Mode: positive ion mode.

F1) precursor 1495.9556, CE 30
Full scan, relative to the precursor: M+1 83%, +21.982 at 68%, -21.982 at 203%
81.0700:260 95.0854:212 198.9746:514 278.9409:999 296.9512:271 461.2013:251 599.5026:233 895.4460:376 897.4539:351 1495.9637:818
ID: Low-mass fragments fit 95.0854 C7H11+, 81.0700 C6H9+. Retention 9.2 min.

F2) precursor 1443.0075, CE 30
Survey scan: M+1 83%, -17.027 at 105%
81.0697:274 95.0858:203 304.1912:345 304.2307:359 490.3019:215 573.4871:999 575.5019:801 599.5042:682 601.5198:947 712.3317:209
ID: Composition C79H146NO17P2+; not identified further. Much of the strong signal is not assigned to this ion. Retention 9.2 min.

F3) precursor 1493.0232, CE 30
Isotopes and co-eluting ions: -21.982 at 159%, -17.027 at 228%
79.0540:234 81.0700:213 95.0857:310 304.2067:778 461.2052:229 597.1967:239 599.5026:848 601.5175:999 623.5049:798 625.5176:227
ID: Ion formula probably C83H148NO17P2+. Much of the strong signal is not assigned to this ion. Retention 9.2 min.

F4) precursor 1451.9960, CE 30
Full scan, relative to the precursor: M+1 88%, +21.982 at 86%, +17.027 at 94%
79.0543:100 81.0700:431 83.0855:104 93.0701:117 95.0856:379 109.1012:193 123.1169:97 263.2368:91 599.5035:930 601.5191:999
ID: Ion formula probably C81H145O17P2+. Much of the strong signal is not assigned to this ion. Retention 9.2 min.

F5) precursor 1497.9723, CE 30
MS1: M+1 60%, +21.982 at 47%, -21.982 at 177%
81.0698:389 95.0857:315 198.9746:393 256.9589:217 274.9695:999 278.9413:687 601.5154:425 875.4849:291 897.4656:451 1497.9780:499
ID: Ion formula probably C83H144NaO17P2+. This ion alone may not settle the call. Retention 9.2 min.

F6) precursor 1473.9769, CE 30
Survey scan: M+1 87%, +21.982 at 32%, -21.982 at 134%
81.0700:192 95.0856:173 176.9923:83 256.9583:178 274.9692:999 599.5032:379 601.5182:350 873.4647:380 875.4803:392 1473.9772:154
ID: Likely the lipid CL 72:7 (C81H144O17P2, [M+Na]+). Confidence 0.74. Retention 9.2 min.
Peaks: m/z 81.0700 C6H9+; m/z 95.0856 C7H11+; m/z 176.9923 C3H7NaO5P+; m/z 256.9583 C3H8NaO8P2+; m/z 274.9692 C3H10NaO9P2+; m/z 1473.9772 precursor

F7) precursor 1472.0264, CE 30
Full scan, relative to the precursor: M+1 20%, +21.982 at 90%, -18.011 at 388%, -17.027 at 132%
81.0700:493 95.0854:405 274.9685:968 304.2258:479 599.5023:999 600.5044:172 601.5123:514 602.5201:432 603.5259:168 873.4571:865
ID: Low-mass fragments fit 95.0854 C7H11+, 81.0700 C6H9+. Retention 9.2 min.

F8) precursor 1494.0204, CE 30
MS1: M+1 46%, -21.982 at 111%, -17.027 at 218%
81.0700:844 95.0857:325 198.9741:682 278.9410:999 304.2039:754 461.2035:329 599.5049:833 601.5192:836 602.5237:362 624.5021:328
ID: Ion formula probably C83H148NO17P2+. What was isolated is the M+1 isotope of that ion. Confidence 0.73. Retention 9.2 min.

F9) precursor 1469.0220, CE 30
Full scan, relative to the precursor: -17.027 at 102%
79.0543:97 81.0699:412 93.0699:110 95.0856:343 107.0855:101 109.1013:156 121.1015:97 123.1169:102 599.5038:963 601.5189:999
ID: Composition C81H148NO17P2+; not identified further. Much of the strong signal is not assigned to this ion. Retention 9.2 min.

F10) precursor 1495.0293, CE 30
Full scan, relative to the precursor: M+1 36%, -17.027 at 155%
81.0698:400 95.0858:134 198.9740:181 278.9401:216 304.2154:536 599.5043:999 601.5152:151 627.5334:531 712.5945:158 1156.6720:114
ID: Ion formula probably C83H150NO17P2+. A better scan would help confirm this. Much of the strong signal is not assigned to this ion. Retention 9.2 min.

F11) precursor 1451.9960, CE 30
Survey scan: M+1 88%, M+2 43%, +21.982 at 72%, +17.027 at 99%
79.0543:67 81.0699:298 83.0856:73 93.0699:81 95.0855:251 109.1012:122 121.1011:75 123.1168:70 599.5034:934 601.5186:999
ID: Ion formula probably C81H145O17P2+. Much of the strong signal is not assigned to this ion. Retention 9.2 min.

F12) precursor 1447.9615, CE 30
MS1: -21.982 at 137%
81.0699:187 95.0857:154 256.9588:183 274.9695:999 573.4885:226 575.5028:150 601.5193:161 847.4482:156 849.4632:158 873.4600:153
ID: Ion formula probably C79H142NaO17P2+. Confidence 0.53. Retention 9.2 min.
Peaks: m/z 81.0699 C6H9+; m/z 95.0857 C7H11+; m/z 256.9588 C3H8NaO8P2+; m/z 274.9695 C3H10NaO9P2+

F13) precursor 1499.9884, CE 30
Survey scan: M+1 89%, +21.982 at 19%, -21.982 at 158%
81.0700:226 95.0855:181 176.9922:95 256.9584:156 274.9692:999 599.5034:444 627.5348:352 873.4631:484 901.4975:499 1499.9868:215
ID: Ion formula probably C83H146NaO17P2+. Much of the strong signal is not assigned to this ion. Retention 9.2 min.

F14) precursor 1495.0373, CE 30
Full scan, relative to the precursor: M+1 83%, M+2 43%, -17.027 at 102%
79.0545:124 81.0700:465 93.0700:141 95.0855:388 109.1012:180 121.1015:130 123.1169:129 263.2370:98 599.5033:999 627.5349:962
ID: Ion formula probably C83H150NO17P2+. Much of the strong signal is not assigned to this ion. Retention 9.3 min.

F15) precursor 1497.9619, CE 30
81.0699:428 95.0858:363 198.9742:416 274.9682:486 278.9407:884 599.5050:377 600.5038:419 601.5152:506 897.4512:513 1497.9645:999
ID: Low-mass fragments fit 95.0858 C7H11+, 81.0699 C6H9+. The spectrum may be mixed. Retention 9.3 min.

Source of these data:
Sample origin: Homo sapiens
Mass spectrometer: Thermo Q Exactive HF hybrid Orbitrap
Genotype: wild type
Material: iPSC-derived cardiomyocytes
Mass range: highmz
Treatment: fatty acid supplementation
Method: reversed phase C18, positive mode
Time: 12 days
Study: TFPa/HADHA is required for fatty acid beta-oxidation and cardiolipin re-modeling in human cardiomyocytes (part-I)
